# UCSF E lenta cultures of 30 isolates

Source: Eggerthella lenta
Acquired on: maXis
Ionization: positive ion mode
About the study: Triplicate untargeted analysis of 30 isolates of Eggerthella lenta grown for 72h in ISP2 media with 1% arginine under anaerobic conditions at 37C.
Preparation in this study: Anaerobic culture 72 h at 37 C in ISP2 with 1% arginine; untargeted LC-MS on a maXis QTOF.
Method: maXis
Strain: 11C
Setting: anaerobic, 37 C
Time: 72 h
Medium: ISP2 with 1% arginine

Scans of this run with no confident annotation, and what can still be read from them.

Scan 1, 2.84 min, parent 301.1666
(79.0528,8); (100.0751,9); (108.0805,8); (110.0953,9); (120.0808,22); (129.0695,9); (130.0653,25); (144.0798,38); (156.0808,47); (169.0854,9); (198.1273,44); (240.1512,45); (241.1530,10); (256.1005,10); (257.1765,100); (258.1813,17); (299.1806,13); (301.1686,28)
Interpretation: Neutral losses: CO2 to 257.1765. By mass alone: 156.0808 C11H10N+, 130.0653 C9H8N+, 129.0695 C10H9+, 120.0808 C8H10N+, 108.0805 C7H10N+. Often a marker: 130.0653 (indole methylene), 120.0808 (phenylalanine immonium); isomers are possible. Tentative formulas, best first: C16H21N4O2+, score 0.25. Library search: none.

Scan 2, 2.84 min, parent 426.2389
(84.0806,4); (86.0959,56) (C5H12N+); (120.0811,100) (C8H10N+); (121.0818,8); (130.0670,4); (132.1013,5) (C6H14NO2+); (144.0807,4); (166.0855,7); (167.0886,4); (229.1555,4); (233.1647,81) (C14H21N2O+ (C10H11NO3 lost)); (234.1676,14); (261.1614,37) (C15H21N2O2+ (C9H11NO2 lost)); (262.1637,4); (280.1354,3); (313.1551,23) (C18H21N2O3+ (C6H11NO lost)); (314.1570,6); (424.2001,5)
Interpretation: Tentatively Leu-Phe-Phe, CC(C)CC(N)C(=O)NC(Cc1ccccc1)C(=O)NC(Cc1ccccc1)C(=O)O or a related isomer (C24H31N3O4, [M+H]+). Class: Polypeptides. Confidence 0.52.
Candidates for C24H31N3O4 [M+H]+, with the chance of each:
- Leu-Phe-Phe, CC(C)CC(N)C(=O)NC(Cc1ccccc1)C(=O)NC(Cc1ccccc1)C(=O)O, p=16%
- Phe-Leu-Phe, CC(C)CC(NC(=O)C(N)Cc1ccccc1)C(=O)NC(Cc1ccccc1)C(=O)O, p=6%
- Ile-Phe-Phe, CCC(C)C(N)C(=O)NC(Cc1ccccc1)C(=O)NC(Cc1ccccc1)C(=O)O, p=3%
- not listed, p=75%

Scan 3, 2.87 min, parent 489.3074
(86.0962,95) (C5H12N+); (120.0807,100) (C8H10N+); (159.0911,10) (C10H11N2+); (183.1494,25) (C10H19N2O+); (185.1662,16) (C10H21N2O+); (199.1803,10) (C11H23N2O+); (211.1429,26); (213.1601,23) (C11H21N2O2+); (217.1335,16) (C13H17N2O+); (227.1797,12) (C17H23+); (229.1538,26) (C11H21N2O3+); (245.1298,16) (C14H17N2O2+); (261.1642,13) (C20H21+); (263.1412,12) (C14H19N2O3+); (279.1705,50) (C15H23N2O3+); (280.1766,22); (376.2255,37); (489.3074,61) (C26H41N4O5+ precursor)
Interpretation: Ion C26H41N4O5+, likely [M+H]+ of C26H40N4O5; structure open. Class: Polypeptides. Confidence 0.89.

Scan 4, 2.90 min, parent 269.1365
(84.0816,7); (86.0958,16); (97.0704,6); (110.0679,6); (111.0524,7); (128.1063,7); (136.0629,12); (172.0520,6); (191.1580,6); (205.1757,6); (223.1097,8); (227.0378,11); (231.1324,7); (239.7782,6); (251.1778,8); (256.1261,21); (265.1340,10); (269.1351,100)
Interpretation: By mass alone: 86.0958 C5H12N+, 84.0816 C5H10N+. Often a marker: 86.0958 (leucine or isoleucine immonium), 84.0816 (lysine or pipecolate immonium); isomers are possible. Formula: undetermined. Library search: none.

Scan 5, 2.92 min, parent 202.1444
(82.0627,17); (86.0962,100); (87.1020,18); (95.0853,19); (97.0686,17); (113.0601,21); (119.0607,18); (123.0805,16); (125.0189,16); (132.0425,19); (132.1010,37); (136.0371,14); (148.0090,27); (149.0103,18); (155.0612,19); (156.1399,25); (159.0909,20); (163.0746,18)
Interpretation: Composition C10H20NO3+; not identified further.

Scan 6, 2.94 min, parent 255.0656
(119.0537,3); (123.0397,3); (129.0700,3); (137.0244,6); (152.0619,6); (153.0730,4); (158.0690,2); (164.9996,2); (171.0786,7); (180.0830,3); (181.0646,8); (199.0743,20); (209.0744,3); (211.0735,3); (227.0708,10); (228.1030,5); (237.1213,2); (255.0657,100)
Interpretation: Composition C15H11O4+; not identified further.

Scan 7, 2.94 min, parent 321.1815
(86.0949,12); (91.0552,16) (C7H7+); (120.0803,24) (C8H10N+); (128.1067,18) (C7H14NO+ (C10H11NO3 lost)); (133.0624,12); (134.1010,14); (144.0817,12) (C10H10N+ (C7H15NO4 lost)); (160.0489,24); (162.0921,100) (C10H12NO+ (C7H13NO3 lost)); (174.1160,17) (C11H14N2+•); (178.0620,25) (C10H10O3+•); (188.0455,15); (205.0748,26) (C11H11NO3+•); (206.0550,15); (273.1343,96); (274.1361,27); (319.1417,34); (321.1790,15) (C17H25N2O4+ precursor)
Interpretation: Ion C17H25N2O4+, likely [M+H]+ of C17H24N2O4; structure open. Class: Carboxylic acids and derivatives. Confidence 0.71.

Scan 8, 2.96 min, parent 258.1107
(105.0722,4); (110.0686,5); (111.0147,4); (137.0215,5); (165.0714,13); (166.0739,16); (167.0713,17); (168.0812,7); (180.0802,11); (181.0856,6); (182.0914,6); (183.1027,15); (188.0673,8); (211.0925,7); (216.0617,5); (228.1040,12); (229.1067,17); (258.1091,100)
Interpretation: Composition C13H17NNaO3+; not identified further. This ion alone may not settle the call.

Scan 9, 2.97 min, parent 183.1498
(80.0100,8); (89.9404,9); (97.9738,8); (112.9482,10); (122.0994,8); (123.0822,12); (126.0792,9); (135.0928,8) (C8H11N2+ (C2H8O lost)); (141.0544,8); (141.9644,16); (143.0566,8); (143.0895,10); (156.1385,100) (C9H18NO+ (HCN lost)); (157.1495,8); (168.1013,8); (172.0845,7); (173.0768,7); (181.0691,7)
Interpretation: Ion C10H19N2O+, likely [M+H]+ of C10H18N2O; structure open. Confidence 0.74.

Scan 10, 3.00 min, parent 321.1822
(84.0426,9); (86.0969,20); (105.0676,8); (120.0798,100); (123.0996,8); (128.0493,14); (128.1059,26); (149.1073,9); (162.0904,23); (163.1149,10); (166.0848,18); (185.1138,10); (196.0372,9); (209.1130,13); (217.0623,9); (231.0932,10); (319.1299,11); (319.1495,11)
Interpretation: Best ion formula, uncertain: C17H25N2O4+.

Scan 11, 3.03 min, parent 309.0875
(177.0587,4); (180.0809,10) (C13H10N+ (C4H3NO4 lost)); (190.0660,4) (C14H8N+ (C3H5NO4 lost)); (203.0605,6); (204.0691,5); (205.0762,32) (C14H9N2+ (C3H4O4 lost)); (206.0842,23) (C14H10N2+•); (207.0895,9); (216.0686,6); (232.0619,5) (C12H10NO4+ (C5H3N lost)); (234.0814,5); (235.0871,5) (C15H11N2O+ (C2H2O3 lost)); (263.0829,63) (C16H11N2O2+ (CH2O2 lost)); (264.0848,11); (281.0930,21) (C16H13N2O3+ (CO lost)); (291.0771,31) (C17H11N2O3+ (H2O lost)); (292.0813,5); (309.0880,100) (C17H13N2O4+ precursor)
Interpretation: Tentatively Flazin, O=C(O)c1cc2c([nH]c3ccccc32)c(-c2ccc(CO)o2)n1 (C17H12N2O4, [M+H]+). Confidence 0.50.
Candidates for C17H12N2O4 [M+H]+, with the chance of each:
- Flazin, O=C(O)c1cc2c([nH]c3ccccc32)c(-c2ccc(CO)o2)n1, p=50%
- O=C1c2ncccc2-c2[nH]c(=O)c3cc(CO)c(CO)cc3c21, p=3%
- not listed, p=47%

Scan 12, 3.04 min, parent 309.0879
(110.0717,30); (120.0792,21); (156.0772,38); (166.0900,12); (177.0557,13) (C10H9O3+ (C7H4N2O lost)); (178.0709,7); (179.0711,7); (195.0921,12) (C13H11N2+ (C4H2O4 lost)); (205.0747,14); (206.0851,50) (C14H10N2+•); (207.0918,21) (C14H11N2+ (C3H2O4 lost)); (234.0770,9); (235.0874,10) (C15H11N2O+ (C2H2O3 lost)); (249.1061,10); (263.0810,68) (C16H11N2O2+ (CH2O2 lost)); (281.0913,15) (C16H13N2O3+ (CO lost)); (291.0775,31) (C17H11N2O3+ (H2O lost)); (309.0885,100) (C17H13N2O4+ precursor)
Interpretation: Tentatively Flazin, O=C(O)c1cc2c([nH]c3ccccc32)c(-c2ccc(CO)o2)n1 (C17H12N2O4, [M+H]+). Confidence 0.52.
Candidates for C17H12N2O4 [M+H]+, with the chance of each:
- Flazin, O=C(O)c1cc2c([nH]c3ccccc32)c(-c2ccc(CO)o2)n1, p=52%
- O=C1c2ncccc2-c2[nH]c(=O)c3cc(CO)c(CO)cc3c21, p=5%
- not listed, p=43%

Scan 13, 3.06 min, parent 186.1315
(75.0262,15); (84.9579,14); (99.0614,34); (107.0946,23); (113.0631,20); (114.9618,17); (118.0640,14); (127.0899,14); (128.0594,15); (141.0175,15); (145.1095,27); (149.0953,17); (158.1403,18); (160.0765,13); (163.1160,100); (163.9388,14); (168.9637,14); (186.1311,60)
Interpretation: Formula: undetermined. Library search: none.

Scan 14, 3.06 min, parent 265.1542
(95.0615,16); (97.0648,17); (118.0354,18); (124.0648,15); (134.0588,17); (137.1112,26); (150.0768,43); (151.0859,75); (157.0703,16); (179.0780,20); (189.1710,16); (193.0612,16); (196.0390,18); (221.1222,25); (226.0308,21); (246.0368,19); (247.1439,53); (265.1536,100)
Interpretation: Best ion formula, uncertain: C14H21N2O3+. This scan alone may not settle the call. Some main peaks are unassigned, so the spectrum may be mixed.

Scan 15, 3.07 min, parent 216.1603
(85.0649,14) (C5H9O+ (C6H13NO2 lost)); (86.0423,10); (86.0963,89) (C5H12N+ (C6H10O3 lost)); (87.1002,8); (106.0366,11); (115.0740,9); (123.0793,66); (132.1021,100) (C6H14NO2+ (C5H8O lost)); (133.0998,8); (142.0733,11); (157.1154,8); (159.0636,9); (165.1057,9); (169.0764,10); (170.1507,14); (171.1544,18); (181.1189,9); (189.0723,11)
Interpretation: Ion C11H22NO3+, likely [M+H]+ of C11H21NO3; structure open. Class: Carboxylic acids and derivatives. Confidence 0.83.

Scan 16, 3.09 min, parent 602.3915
(86.0967,56) (C5H12N+); (120.0804,29) (C8H10N+); (155.0675,28) (C3H11N2O5+); (167.0863,21) (C13H11+); (183.1489,66) (C10H19N2O+); (184.0756,20) (C12H10NO+); (211.1460,54); (233.1597,23); (261.1594,20) (C15H21N2O2+); (280.1658,20) (C14H22N3O3+); (320.1613,22) (C16H22N3O4+); (358.2110,100); (392.2538,28) (C21H34N3O4+); (471.2989,40); (534.2410,20); (600.2751,20); (600.3227,34); (602.3939,49) (C32H52N5O6+ precursor)
Interpretation: Best ion formula, uncertain: C32H52N5O6+. Confidence 0.67.
Candidates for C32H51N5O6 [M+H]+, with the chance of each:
- CCC(C)C(NC(=O)C(NC(=O)C(Cc1ccccc1)NC(=O)C(CC(C)C)NC(=O)C1CCCN1)C(C)CC)C(=O)O (in silico), p=10%
- CC(C)CC(N)C(=O)NC(CC(C)C)C(=O)N1CCCC1C(=O)NC(Cc1ccccc1)C(=O)NC(CC(C)C)C(=O)O, p=4%
- not listed, p=86%

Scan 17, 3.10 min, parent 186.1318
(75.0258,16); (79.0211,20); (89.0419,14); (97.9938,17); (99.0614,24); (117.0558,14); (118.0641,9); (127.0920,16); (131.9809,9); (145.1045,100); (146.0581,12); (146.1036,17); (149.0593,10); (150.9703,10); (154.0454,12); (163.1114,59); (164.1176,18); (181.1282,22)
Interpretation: Best ion formula, uncertain: C10H20NS+. Some main peaks are unassigned, so the spectrum may be mixed.

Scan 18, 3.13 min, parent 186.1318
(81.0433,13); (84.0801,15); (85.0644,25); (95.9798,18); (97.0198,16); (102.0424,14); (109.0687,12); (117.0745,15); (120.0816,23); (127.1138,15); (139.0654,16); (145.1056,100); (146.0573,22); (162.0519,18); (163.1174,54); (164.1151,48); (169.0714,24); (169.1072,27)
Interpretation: Best ion formula, uncertain: C10H20NS+. Some main peaks are unassigned, so the spectrum may be mixed.

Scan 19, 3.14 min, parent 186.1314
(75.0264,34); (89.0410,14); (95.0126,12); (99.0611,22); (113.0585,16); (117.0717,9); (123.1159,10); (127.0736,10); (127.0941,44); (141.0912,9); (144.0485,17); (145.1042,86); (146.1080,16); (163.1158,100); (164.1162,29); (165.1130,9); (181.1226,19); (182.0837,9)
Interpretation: Formula: undetermined. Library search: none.

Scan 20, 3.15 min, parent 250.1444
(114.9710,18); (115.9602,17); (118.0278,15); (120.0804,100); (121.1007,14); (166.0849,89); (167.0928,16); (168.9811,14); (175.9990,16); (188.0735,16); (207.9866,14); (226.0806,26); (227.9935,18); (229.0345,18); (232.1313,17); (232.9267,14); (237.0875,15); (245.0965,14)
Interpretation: Composition C14H20NO3+; not identified further. Some main peaks are unassigned, so the spectrum may be mixed.

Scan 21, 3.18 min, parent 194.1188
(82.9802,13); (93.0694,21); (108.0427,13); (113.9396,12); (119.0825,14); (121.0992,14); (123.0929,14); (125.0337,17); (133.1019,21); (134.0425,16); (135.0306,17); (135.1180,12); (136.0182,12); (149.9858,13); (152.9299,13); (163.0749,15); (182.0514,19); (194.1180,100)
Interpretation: Best ion formula, uncertain: C11H16NO2+. This scan alone may not settle the call. Some main peaks are unassigned, so the spectrum may be mixed.

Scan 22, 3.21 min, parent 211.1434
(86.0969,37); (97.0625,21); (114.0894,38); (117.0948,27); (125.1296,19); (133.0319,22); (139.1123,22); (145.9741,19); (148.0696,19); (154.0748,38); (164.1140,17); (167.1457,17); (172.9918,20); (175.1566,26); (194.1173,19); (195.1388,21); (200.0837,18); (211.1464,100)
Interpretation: Neutral losses: NH3 to 194.1173. By mass alone: 139.1123 C9H15O+, 86.0969 C5H12N+. Often a marker: 86.0969 (leucine or isoleucine immonium); isomers are possible. Formula: undetermined. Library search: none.

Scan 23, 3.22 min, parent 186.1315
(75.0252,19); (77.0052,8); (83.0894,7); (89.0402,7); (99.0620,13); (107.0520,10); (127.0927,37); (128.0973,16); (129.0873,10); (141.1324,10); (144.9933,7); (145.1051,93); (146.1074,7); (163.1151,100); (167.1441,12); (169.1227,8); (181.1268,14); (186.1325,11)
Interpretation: Formula: undetermined. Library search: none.

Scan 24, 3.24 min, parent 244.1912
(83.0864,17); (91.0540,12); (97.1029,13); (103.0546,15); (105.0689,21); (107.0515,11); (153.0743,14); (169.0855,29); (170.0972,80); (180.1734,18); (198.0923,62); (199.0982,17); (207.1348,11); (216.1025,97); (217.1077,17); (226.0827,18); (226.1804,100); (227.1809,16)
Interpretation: Ion C13H26NO3+, likely [M+H]+ of C13H25NO3; structure open. Some main peaks are unassigned, so the spectrum may be mixed.

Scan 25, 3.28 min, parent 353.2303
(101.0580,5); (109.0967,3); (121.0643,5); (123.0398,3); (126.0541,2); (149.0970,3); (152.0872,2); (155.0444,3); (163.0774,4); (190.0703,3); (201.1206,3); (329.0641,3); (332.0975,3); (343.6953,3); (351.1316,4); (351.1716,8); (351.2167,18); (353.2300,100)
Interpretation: By mass alone: 149.0970 C10H13O+. Formula: undetermined. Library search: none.
